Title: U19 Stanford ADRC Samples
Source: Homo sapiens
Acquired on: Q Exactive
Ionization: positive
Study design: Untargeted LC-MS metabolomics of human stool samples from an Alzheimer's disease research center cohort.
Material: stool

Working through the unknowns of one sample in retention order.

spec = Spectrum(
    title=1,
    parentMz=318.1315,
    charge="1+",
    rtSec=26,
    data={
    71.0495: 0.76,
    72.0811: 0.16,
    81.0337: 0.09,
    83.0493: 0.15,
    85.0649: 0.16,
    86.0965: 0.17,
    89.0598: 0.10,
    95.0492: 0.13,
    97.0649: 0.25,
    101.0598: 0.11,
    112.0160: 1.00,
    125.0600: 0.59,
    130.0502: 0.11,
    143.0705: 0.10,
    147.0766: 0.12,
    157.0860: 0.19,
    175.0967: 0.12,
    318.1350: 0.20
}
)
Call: By mass alone: 157.0860 C8H13O3+, 147.0766 C5H11N2O3+, 143.0705 C7H11O3+, 130.0502 C5H8NO3+, 125.0600 C7H9O2+, 101.0598 C5H9O2+, 97.0649 C6H9O+, 95.0492 C6H7O+, 89.0598 C4H9O2+, 86.0965 C5H12N+, 85.0649 C5H9O+, 83.0493 C5H7O+, 81.0337 C5H5O+, 72.0811 C4H10N+, 71.0495 C4H7O+. Commonly read as 86.0965 (leucine or isoleucine immonium), though other structures fit. No confident formula. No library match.

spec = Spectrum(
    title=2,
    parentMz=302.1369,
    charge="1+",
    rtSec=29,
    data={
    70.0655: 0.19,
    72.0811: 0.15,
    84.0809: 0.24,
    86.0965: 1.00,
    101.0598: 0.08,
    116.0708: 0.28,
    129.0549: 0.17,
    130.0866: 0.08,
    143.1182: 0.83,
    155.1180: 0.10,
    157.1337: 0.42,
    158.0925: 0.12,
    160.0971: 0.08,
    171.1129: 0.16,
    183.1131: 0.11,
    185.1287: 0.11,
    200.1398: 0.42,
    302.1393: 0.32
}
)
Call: By mass alone: 160.0971 C7H14NO3+, 158.0925 C6H12N3O2+, 157.1337 C8H17N2O+, 155.1180 C8H15N2O+, 143.1182 C7H15N2O+, 130.0866 C6H12NO2+, 129.0549 C6H9O3+, 116.0708 C5H10NO2+, 101.0598 C5H9O2+, 86.0965 C5H12N+, 84.0809 C5H10N+, 72.0811 C4H10N+, 70.0655 C4H8N+. Commonly read as 86.0965 (leucine or isoleucine immonium), 84.0809 (lysine or pipecolate immonium), 70.0655 (proline immonium), though other structures fit. No confident formula. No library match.

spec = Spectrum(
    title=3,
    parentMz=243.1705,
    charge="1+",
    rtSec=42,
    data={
    72.0811: (0.06, "C4H10N+"),
    82.0653: (0.10, "C5H8N+"),
    84.0446: (0.25, "C4H6NO+"),
    86.0966: (0.31, "C5H12N+"),
    87.0442: (0.08, "C4H7O2+"),
    98.0966: (1.00, "C6H12N+"),
    99.1000: 0.07,
    100.0758: (0.05, "C5H10NO+"),
    123.0443: (0.05, "C7H7O2+"),
    130.0502: (0.09, "C5H8NO3+"),
    132.1022: (0.20, "C6H14NO2+"),
    140.1437: (0.05, "C9H18N+"),
    154.0864: (0.07, "C8H12NO2+ (loss of C4H11NO)"),
    170.0564: 0.05,
    175.0969: 0.05,
    182.0815: 0.09,
    197.1290: (0.15, "C10H17N2O2+ (loss of C2H6O)"),
    243.1705: (0.41, "C12H23N2O3+ precursor")
}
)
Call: C12H23N2O3+; most likely C12H22N2O3 as [M+H]+. No structure assigned.

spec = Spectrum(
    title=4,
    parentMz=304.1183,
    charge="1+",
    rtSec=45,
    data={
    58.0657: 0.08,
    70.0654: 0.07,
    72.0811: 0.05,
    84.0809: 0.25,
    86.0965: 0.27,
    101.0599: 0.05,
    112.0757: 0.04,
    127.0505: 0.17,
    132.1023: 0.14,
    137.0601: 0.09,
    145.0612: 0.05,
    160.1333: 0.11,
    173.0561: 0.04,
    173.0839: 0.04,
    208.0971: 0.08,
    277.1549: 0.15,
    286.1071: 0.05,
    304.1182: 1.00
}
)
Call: Precursor loses H2O to 286.1071. By mass alone: 145.0612 C5H9N2O3+, 132.1023 C6H14NO2+, 127.0505 C5H7N2O2+, 112.0757 C6H10NO+, 101.0599 C5H9O2+, 86.0965 C5H12N+, 84.0809 C5H10N+, 72.0811 C4H10N+, 70.0654 C4H8N+, 58.0657 C3H8N+. Commonly read as 86.0965 (leucine or isoleucine immonium), 84.0809 (lysine or pipecolate immonium), 70.0654 (proline immonium), though other structures fit. No confident formula. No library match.

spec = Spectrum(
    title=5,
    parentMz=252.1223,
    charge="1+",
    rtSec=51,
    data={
    55.0548: (0.07, "C4H7+"),
    69.0703: (0.09, "C5H9+"),
    80.0497: (0.38, "C5H6N+"),
    101.0599: (0.10, "C5H9O2+"),
    138.0530: 0.07,
    145.0652: (0.07, "C10H9O+"),
    148.1123: (0.07, "C10H14N+"),
    152.0709: (0.12, "C8H10NO2+"),
    153.1025: 0.08,
    192.1026: (0.07, "C11H14NO2+ (loss of C2H4O2)"),
    195.1134: 0.06,
    206.0815: (0.45, "C11H12NO3+ (loss of C2H6O)"),
    206.1180: (0.06, "C12H16NO2+ (loss of CH2O2)"),
    207.0850: 0.06,
    208.0970: (0.10, "C11H14NO3+ (loss of C2H4O)"),
    234.1129: (0.13, "C13H16NO3+ (loss of H2O)"),
    236.0918: (0.09, "C12H14NO4+ (loss of CH4)"),
    252.1227: (1.00, "C13H18NO4+ precursor")
}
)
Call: Best ion formula, uncertain: C13H18NO4+. A better scan would help confirm this.

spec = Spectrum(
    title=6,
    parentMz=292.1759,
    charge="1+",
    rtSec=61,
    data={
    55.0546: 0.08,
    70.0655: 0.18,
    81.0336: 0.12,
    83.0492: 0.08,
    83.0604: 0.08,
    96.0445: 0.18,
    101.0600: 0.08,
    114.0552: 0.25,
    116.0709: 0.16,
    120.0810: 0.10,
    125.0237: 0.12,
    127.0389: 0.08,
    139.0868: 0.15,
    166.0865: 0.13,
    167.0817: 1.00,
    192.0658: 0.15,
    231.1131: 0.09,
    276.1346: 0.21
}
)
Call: By mass alone: 167.0817 C8H11N2O2+, 139.0868 C7H11N2O+, 116.0709 C5H10NO2+, 114.0552 C5H8NO2+, 101.0600 C5H9O2+, 83.0604 C4H7N2+, 83.0492 C5H7O+, 81.0336 C5H5O+, 70.0655 C4H8N+, 55.0546 C4H7+. Commonly read as 70.0655 (proline immonium), though other structures fit. No confident formula. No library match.

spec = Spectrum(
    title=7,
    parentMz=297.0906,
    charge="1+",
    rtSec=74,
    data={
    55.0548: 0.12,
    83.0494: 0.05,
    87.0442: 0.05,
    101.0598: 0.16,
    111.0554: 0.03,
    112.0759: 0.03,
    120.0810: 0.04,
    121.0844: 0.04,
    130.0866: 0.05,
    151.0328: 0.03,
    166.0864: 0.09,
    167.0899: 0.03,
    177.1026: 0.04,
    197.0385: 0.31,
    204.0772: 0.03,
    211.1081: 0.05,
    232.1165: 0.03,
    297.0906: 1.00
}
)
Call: Candidate ion formulas, none certain: C13H17N2O4S+ (81% of fragment height). Top candidate: [M+H]+ of C13H16N2O4S. If C13H17N2O4S+: fragments: 211.1081 C10H15N2O3+, 197.0385 C8H9N2O2S+, 177.1026 C10H13N2O+, 166.0864 C9H12NO2+, 151.0328 C7H7N2S+, 130.0866 C6H12NO2+, 120.0810 C8H10N+, 112.0759 C6H10NO+, 111.0554 C5H7N2O+, 101.0598 C5H9O2+, 87.0442 C4H7O2+, 83.0494 C5H7O+, 55.0548 C4H7+. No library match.

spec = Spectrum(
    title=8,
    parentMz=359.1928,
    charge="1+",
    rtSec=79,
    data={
    70.0654: (0.04, "C4H8N+"),
    72.0811: (0.03, "C4H10N+"),
    74.0966: (0.02, "C4H12N+"),
    81.0336: (0.03, "C5H5O+"),
    86.0965: (0.07, "C5H12N+"),
    87.0440: (0.03, "C4H7O2+"),
    102.0551: (0.02, "C4H8NO2+"),
    105.0336: (0.03, "C7H5O+"),
    116.0708: (0.11, "C5H10NO2+"),
    132.1020: (0.02, "C6H14NO2+"),
    146.0925: (0.06, "C5H12N3O2+"),
    163.0756: (0.09, "C10H11O2+"),
    214.1073: (0.02, "C10H16NO4+"),
    215.1387: (0.03, "C10H19N2O3+"),
    216.1231: (0.02, "C10H18NO4+"),
    341.1834: (0.03, "C15H25N4O5+ (loss of H2O)"),
    351.8391: 0.02,
    359.1927: (1.00, "C15H27N4O6+ precursor")
}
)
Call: C15H27N4O6+; most likely C15H26N4O6 as [M+H]+. No structure assigned.
Possible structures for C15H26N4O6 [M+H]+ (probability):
Ala-Thr-Ala-Pro, CC(N)C(=O)NC(C(=O)NC(C)C(=O)N1CCCC1C(=O)O)C(C)O: 0.06
Asp-Lys-Pro, NCCCCC(NC(=O)C(N)CC(=O)O)C(=O)N1CCCC1C(=O)O: 0.06
something else: 0.88

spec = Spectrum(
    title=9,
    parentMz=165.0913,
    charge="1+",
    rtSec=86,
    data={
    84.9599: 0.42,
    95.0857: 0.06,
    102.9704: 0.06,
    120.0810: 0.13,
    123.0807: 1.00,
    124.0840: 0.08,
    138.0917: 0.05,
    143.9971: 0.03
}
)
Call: Precursor loses C2H2O to 123.0807. By mass alone: 123.0807 C8H11O+, 120.0810 C8H10N+, 95.0857 C7H11+. No confident formula. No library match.

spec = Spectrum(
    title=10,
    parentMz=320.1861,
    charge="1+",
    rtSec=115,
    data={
    70.0654: (0.05, "C4H8N+"),
    72.0811: (0.34, "C4H10N+"),
    74.0967: (0.04, "C4H12N+"),
    81.0337: (0.05, "C5H5O+"),
    84.0809: (0.06, "C5H10N+"),
    86.0966: (0.18, "C5H12N+"),
    96.0444: (0.06, "C5H6NO+"),
    111.0443: (0.04, "C6H7O2+"),
    123.0442: (0.10, "C7H7O2+"),
    137.0600: (0.04, "C8H9O2+"),
    138.0528: 0.04,
    175.0392: (0.04, "C10H7O3+"),
    225.1210: 0.05,
    259.0598: 0.06,
    260.0631: 0.05,
    302.1384: 0.04,
    302.1746: (0.08, "C18H24NO3+ (loss of H2O)"),
    320.1857: (1.00, "C18H26NO4+ precursor")
}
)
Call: Best ion formula, uncertain: C18H26NO4+. A better scan would help confirm this.

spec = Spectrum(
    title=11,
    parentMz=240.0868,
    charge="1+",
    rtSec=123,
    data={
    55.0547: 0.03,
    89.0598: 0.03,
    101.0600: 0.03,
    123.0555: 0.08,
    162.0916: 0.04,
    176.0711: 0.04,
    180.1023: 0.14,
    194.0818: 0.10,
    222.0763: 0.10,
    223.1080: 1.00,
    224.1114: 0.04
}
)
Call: C11H14NO5+; most likely C11H13NO5 as [M+H]+. No structure assigned. Much of the strong signal is not assigned to this ion.

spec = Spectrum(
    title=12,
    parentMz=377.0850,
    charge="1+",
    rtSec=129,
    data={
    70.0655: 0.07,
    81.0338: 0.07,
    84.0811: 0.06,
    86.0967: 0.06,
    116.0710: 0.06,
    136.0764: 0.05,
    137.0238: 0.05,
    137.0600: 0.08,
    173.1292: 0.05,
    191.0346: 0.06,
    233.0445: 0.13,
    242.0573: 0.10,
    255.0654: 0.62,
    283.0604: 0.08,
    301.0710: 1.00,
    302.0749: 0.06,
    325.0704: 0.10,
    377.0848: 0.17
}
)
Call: By mass alone: 116.0710 C5H10NO2+, 86.0967 C5H12N+, 84.0811 C5H10N+, 81.0338 C5H5O+, 70.0655 C4H8N+. No confident formula. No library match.

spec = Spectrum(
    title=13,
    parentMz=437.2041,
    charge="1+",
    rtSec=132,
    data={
    70.0654: (0.16, "C4H8N+"),
    72.0811: (0.08, "C4H10N+"),
    81.0338: (0.04, "C5H5O+"),
    84.0810: (0.10, "C5H10N+"),
    85.0285: 0.04,
    86.0965: (0.10, "C5H12N+"),
    111.0443: (0.05, "C6H7O2+"),
    116.0708: (0.57, "C5H10NO2+"),
    136.0762: (0.05, "C8H10NO+"),
    149.0600: (0.05, "C9H9O2+"),
    195.0769: (0.59, "C9H11N2O3+"),
    196.0805: 0.07,
    223.0716: (1.00, "C10H11N2O4+"),
    224.0752: 0.10,
    225.0758: 0.05,
    232.1451: (0.05, "C13H18N3O+"),
    294.1451: (0.14, "C14H20N3O4+"),
    322.1404: (0.15, "C15H20N3O5+")
}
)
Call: Best ion formula, uncertain: C20H29N4O7+. This spectrum alone may not be enough to confirm it.

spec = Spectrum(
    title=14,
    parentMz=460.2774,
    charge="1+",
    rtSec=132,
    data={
    70.0656: (0.17, "C4H8N+"),
    72.0812: (0.14, "C4H10N+"),
    81.0338: (0.10, "C5H5O+"),
    84.0810: (0.17, "C5H10N+"),
    86.0966: (1.00, "C5H12N+"),
    99.0442: (0.10, "C5H7O2+"),
    111.0443: (0.08, "C6H7O2+"),
    116.0708: (0.12, "C5H10NO2+"),
    125.0601: (0.10, "C7H9O2+"),
    129.1026: (0.12, "C6H13N2O+"),
    141.0549: (0.07, "C7H9O3+"),
    155.0705: (0.12, "C8H11O3+"),
    159.1130: (0.12, "C7H15N2O2+"),
    187.1081: (0.11, "C8H15N2O3+"),
    201.1238: (0.07, "C9H17N2O3+"),
    215.1397: (0.06, "C10H19N2O3+"),
    243.1349: (0.07, "C11H19N2O4+"),
    300.1918: (0.06, "C14H26N3O4+")
}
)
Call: Best ion formula, uncertain: C20H38N5O7+.

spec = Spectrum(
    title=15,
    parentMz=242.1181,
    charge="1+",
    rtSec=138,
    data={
    95.0493: (0.10, "C6H7O+"),
    96.0445: (1.00, "C5H6NO+"),
    98.0602: (0.12, "C5H8NO+"),
    99.0442: (0.11, "C5H7O2+"),
    101.0599: (0.13, "C5H9O2+"),
    103.0544: (0.70, "C8H7+"),
    107.0493: (0.39, "C7H7O+"),
    107.0856: (0.08, "C8H11+"),
    123.0807: (0.11, "C8H11O+"),
    126.0552: (0.10, "C6H8NO2+"),
    131.0495: (0.90, "C9H7O+"),
    149.0600: (0.10, "C9H9O2+ (loss of C6H7N)"),
    149.0964: (0.13, "C10H13O+ (loss of C5H3NO)"),
    196.0974: 0.08,
    197.1289: 0.10,
    207.1384: 0.13,
    224.1284: 0.43,
    242.1179: (0.33, "C15H16NO2+ precursor")
}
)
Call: Best ion formula, uncertain: C15H16NO2+.

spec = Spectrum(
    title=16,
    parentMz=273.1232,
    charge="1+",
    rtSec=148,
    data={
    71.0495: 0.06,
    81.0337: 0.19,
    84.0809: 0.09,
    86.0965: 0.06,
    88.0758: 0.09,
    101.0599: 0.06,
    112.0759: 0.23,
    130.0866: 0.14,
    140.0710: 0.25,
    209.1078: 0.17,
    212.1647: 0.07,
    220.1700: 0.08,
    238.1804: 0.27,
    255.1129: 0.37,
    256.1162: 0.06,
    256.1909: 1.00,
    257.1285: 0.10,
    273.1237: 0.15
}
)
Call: Best ion formula, uncertain: C15H17N2O3+. A better scan would help confirm this.

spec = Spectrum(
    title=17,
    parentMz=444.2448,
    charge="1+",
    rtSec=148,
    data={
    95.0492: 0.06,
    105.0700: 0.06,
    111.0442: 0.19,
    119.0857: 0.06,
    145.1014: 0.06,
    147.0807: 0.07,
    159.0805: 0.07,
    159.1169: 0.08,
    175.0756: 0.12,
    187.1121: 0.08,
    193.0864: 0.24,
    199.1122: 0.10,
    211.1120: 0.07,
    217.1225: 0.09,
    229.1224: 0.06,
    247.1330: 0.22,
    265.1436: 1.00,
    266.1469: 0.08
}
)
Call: Candidate ion formulas, none certain: C18H38NO11+ (89% of fragment height). Top candidate: [M+NH4]+ of C18H34O11. If C18H38NO11+: main product ions: 265.1436 C15H21O4+, 229.1224 C15H17O2+, 217.1225 C14H17O2+, 211.1120 C15H15O+, 199.1122 C14H15O+, 193.0864 C11H13O3+, 187.1121 C13H15O+, 175.0756 C11H11O2+, 159.1169 C12H15+, 159.0805 C11H11O+, 147.0807 C10H11O+, 145.1014 C11H13+, 119.0857 C9H11+, 111.0442 C6H7O2+, 105.0700 C8H9+, 95.0492 C6H7O+. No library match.

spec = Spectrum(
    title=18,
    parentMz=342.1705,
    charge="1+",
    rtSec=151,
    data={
    58.0656: (0.47, "C3H8N+"),
    70.0655: (0.23, "C4H8N+"),
    72.0811: (0.12, "C4H10N+"),
    81.0337: (0.23, "C5H5O+"),
    84.0809: (0.10, "C5H10N+"),
    86.0965: (0.90, "C5H12N+"),
    114.0550: (0.14, "C5H8NO2+"),
    116.0708: (0.97, "C5H10NO2+"),
    162.0914: (0.12, "C10H12NO+"),
    163.0755: (0.15, "C10H11O2+"),
    184.0972: (0.37, "C9H14NO3+"),
    199.1810: 0.46,
    207.1130: 0.24,
    227.1756: 0.18,
    259.1652: 0.11,
    265.0860: (0.30, "C17H13O3+ (loss of C3H11NO)"),
    297.1120: (0.34, "C18H17O4+ (loss of C2H7N)"),
    342.1698: (1.00, "C20H24NO4+ precursor")
}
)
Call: C20H24NO4+; most likely C20H24NO4 as [M]+. No structure assigned.
Possible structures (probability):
Magnoflorine, COc1cc2c3c(c1[O-])-c1c(ccc(OC)c1O)CC3[N+](C)(C)CC2 as [M]+: 0.11
COc1cc2c(cc1O)CC1c3c(cc(O)c(OC)c3-2)CC[N+]1(C)C as [M]+: 0.07
CCN1CCc2cc(OC)c(O)c3c2C1Cc1cc(O)c(OC)cc1-3 as [M+H]+: 0.06
COc1ccc2c(c1O)-c1c(OC)c(O)cc3c1C(C2)[N+](C)(C)CC3 as [M]+: 0.05
COc1cc2c3c(c1O)-c1c(ccc(O)c1OC)CC3[N+](C)(C)CC2 as [M]+: 0.04
something else: 0.67

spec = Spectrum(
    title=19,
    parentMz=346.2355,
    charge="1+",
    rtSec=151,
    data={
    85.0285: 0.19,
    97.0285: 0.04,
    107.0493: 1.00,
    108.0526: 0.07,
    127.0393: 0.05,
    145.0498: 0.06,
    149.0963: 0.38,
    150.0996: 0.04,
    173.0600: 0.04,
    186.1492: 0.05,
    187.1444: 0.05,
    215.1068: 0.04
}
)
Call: By mass alone: 149.0963 C10H13O+, 127.0393 C6H7O3+, 107.0493 C7H7O+, 85.0285 C4H5O2+. No confident formula. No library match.

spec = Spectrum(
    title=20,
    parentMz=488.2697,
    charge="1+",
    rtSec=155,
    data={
    70.0655: 0.23,
    72.0811: 0.11,
    73.0652: (0.11, "C4H9O+"),
    81.0337: (0.12, "C5H5O+"),
    84.0810: 0.18,
    86.0965: 0.34,
    87.0442: (0.14, "C4H7O2+"),
    89.0598: (0.43, "C4H9O2+"),
    99.0442: (0.10, "C5H7O2+"),
    103.0391: (1.00, "C4H7O3+"),
    116.0709: 0.12,
    133.0863: (0.28, "C6H13O3+"),
    139.0394: (0.17, "C7H7O3+"),
    147.0656: (0.12, "C6H11O4+"),
    155.0706: (0.15, "C8H11O3+"),
    173.0813: (0.09, "C8H13O4+"),
    181.0499: (0.17, "C9H9O4+"),
    297.0764: 0.22
}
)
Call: Best ion formula, uncertain: C20H42NO12+.

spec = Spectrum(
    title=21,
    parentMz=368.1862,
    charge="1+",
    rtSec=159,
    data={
    70.0655: (0.12, "C4H8N+"),
    81.0338: (0.13, "C5H5O+"),
    91.0543: (0.12, "C7H7+"),
    98.0601: (0.09, "C5H8NO+"),
    99.0441: (0.08, "C5H7O2+"),
    107.0493: (0.94, "C7H7O+"),
    112.1122: (0.08, "C7H14N+"),
    116.0708: (0.15, "C5H10NO2+"),
    120.0811: (0.16, "C8H10N+"),
    144.1022: (0.09, "C7H14NO2+"),
    177.0550: (0.71, "C10H9O3+"),
    188.0710: (0.10, "C11H10NO2+"),
    195.1861: 0.30,
    207.1859: 0.16,
    251.1756: 0.11,
    262.1441: (1.00, "C15H20NO3+"),
    263.1478: 0.20,
    368.1860: (0.40, "C22H26NO4+ precursor")
}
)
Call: C22H26NO4+; most likely C22H25NO4 as [M+H]+. No structure assigned.

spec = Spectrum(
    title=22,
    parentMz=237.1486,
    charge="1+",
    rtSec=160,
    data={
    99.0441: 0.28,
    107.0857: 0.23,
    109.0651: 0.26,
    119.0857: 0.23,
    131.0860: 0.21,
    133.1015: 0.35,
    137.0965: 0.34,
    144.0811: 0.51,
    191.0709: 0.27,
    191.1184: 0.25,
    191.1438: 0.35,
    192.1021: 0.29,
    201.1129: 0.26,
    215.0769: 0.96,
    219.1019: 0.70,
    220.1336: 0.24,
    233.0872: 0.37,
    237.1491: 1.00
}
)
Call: Precursor loses CH2O2 to 191.1438. By mass alone: 137.0965 C9H13O+, 133.1015 C10H13+, 131.0860 C10H11+, 119.0857 C9H11+, 109.0651 C7H9O+, 107.0857 C8H11+, 99.0441 C5H7O2+. No confident formula. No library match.

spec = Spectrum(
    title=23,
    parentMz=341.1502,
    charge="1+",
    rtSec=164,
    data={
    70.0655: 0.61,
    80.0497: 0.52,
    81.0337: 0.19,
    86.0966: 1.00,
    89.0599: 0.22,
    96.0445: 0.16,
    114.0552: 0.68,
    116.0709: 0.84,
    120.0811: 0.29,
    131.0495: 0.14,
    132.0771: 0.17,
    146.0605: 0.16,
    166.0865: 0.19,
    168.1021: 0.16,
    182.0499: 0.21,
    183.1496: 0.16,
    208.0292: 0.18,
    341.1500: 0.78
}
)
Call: Candidate ion formulas, none certain: C19H21N2O4+ (87% of fragment height). Top candidate: [M+H]+ of C19H20N2O4. If C19H21N2O4+: fragment formulas: 168.1021 C9H14NO2+, 166.0865 C9H12NO2+, 146.0605 C9H8NO+, 131.0495 C9H7O+, 120.0811 C8H10N+, 116.0709 C5H10NO2+, 114.0552 C5H8NO2+, 96.0445 C5H6NO+, 86.0966 C5H12N+, 81.0337 C5H5O+, 80.0497 C5H6N+, 70.0655 C4H8N+. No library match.

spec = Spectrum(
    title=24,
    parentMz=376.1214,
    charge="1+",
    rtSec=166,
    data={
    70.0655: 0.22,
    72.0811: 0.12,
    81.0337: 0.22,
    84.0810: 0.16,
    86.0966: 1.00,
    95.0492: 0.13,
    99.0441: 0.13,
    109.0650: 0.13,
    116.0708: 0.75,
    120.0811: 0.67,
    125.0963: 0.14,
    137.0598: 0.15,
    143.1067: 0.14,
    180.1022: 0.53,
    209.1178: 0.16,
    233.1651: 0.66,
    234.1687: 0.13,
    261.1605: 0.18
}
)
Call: By mass alone: 143.1067 C8H15O2+, 125.0963 C8H13O+, 120.0811 C8H10N+, 116.0708 C5H10NO2+, 109.0650 C7H9O+, 99.0441 C5H7O2+, 95.0492 C6H7O+, 86.0966 C5H12N+, 84.0810 C5H10N+, 81.0337 C5H5O+, 72.0811 C4H10N+, 70.0655 C4H8N+. Commonly read as 120.0811 (phenylalanine immonium), 86.0966 (leucine or isoleucine immonium), 84.0810 (lysine or pipecolate immonium), though other structures fit. No confident formula. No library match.

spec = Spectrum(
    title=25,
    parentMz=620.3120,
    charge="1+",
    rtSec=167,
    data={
    70.0655: 0.04,
    81.0337: (0.08, "C5H5O+"),
    86.0967: 0.04,
    91.8914: 0.04,
    95.0492: (0.09, "C6H7O+"),
    97.0286: (0.18, "C5H5O2+"),
    99.0442: (0.17, "C5H7O2+"),
    109.0287: (0.05, "C6H5O2+"),
    111.0443: 0.04,
    120.0810: 0.04,
    125.0599: (0.11, "C7H9O2+"),
    127.0393: (0.05, "C6H7O3+"),
    141.0550: (0.08, "C7H9O3+"),
    155.0705: (1.00, "C8H11O3+"),
    156.0737: 0.08,
    159.0655: (0.06, "C7H11O4+"),
    173.0814: (0.10, "C8H13O4+"),
    205.1074: (0.08, "C9H17O5+")
}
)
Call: C25H50NO16+; most likely C25H46O16 as [M+NH4]+. No structure assigned.
Possible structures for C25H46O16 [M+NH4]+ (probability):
COCC1OC(OC2C(COC)OC(OC)C(OC)C2OC)C(OC)C(OC)C1OC1OC(CO)C(O)C(O)C1O: 0.04
COCC1OC(CO)C(OCC2OC(CO)C(COCC3OC(CO)C(COC)C(O)C3O)C(O)C2O)C(O)C1O: 0.04
COCC1OC(O)C(OC)C(OC)C1OC1OC(COC)C(OC2OC(CO)C(O)C(OC)C2O)C(OC)C1OC (in silico): 0.03
something else: 0.89
